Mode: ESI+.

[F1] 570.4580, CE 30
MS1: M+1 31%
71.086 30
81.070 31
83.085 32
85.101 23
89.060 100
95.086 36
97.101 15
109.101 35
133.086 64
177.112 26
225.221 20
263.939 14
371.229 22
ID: C29H64NO9+; most likely C29H60O9 as [M+NH4]+. No structure assigned. This scan alone may not settle the call. Observed at 16.4 min.
Chance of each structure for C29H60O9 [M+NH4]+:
  CCCCCCCCCCCCCOCCOCCOCCOCCOCCOCCOCCOCCO, p=0.19
  CCCCCCCCCCCC(C)OCCOCCOCCOCCOCCOCCOCCOCCO, p=0.08
  CCCCCCCCCCOCCOCCOCCOCCOCCOCCOCCOCCOC(C)C, p=0.04
  CC(C)CCCCCCCCCCOCCOCCOCCOCCOCCOCCOCCOCCO, p=0.03
  none of these, p=0.66
Peaks:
  225.221 = C15H29O+
  177.112 = C8H17O4+
  133.086 = C6H13O3+
  109.101 = C8H13+
  97.101 = C7H13+
  95.086 = C7H11+
  89.060 = C4H9O2+
  85.101 = C6H13+
  83.085 = C6H11+
  81.070 = C6H9+
  71.086 = C5H11+

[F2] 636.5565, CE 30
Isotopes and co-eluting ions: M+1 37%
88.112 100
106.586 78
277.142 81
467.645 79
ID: The ion is C39H74NO5+. This scan alone may not settle the call. Observed at 16.4 min.
Peaks:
  277.142 = C16H21O4+

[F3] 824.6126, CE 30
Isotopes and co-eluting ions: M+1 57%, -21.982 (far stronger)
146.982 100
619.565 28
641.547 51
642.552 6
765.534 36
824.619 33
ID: Likely the lipid PC 37:1 (C45H88NO8P, [M+Na]+). This scan alone may not settle the call. Observed at 16.4 min.
Peaks:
  824.619 = C45H88NNaO8P+ (precursor)
  641.547 = C40H74NaO4+
  619.565 = C40H75O4+
  146.982 = C2H5NaO4P+

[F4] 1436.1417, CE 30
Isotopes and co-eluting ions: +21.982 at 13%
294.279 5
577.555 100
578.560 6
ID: Best ion formula, uncertain: C80H161N2O14P2+. This ion alone may not settle the call. Some main peaks are unassigned, so the spectrum may be mixed. Observed at 16.4 min.

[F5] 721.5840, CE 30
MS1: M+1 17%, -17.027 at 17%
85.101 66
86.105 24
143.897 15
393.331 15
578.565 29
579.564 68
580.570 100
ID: Tentatively the lipid PE O-34:1 (C39H78NO7P, [M+NH4]+). This ion alone may not settle the call. Observed at 16.4 min.
Peaks:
  85.101 = C6H13+

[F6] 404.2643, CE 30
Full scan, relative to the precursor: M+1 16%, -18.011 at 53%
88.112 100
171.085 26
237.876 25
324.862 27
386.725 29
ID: By mass alone: 88.112 C5H14N+. Formula candidates: C20H38NO7+ (score 0.09, explains 33%). Observed at 16.4 min.

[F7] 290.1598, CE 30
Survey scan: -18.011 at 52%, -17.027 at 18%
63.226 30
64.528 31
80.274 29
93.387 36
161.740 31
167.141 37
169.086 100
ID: The ion is C13H24NO6+. This scan alone may not settle the call. Some main peaks are unassigned, so the spectrum may be mixed. Observed at 16.4 min.

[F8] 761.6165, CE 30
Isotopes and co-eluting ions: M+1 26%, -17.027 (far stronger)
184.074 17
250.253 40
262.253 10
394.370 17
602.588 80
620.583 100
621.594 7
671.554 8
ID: Tentatively the lipid PE-Cer 40:1;O3 (C42H85N2O7P, [M+H]+). Observed at 16.4 min.
Peaks:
  621.594 = C39H77N2O3+
  262.253 = C18H32N+
  250.253 = C17H32N+
  184.074 = C5H15NO4P+

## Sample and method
Species: Caenorhabditis elegans
MS platform: Thermo Orbitrap ID-X Tribrid
Method: positive mode lipidomics, C18
Medium: NGM plates with OP50, 51 mM NaCl
Time: day 1 adult
Genotype: osm-8(dr170) mutant
Material: whole worms (day 1 adults)
Sample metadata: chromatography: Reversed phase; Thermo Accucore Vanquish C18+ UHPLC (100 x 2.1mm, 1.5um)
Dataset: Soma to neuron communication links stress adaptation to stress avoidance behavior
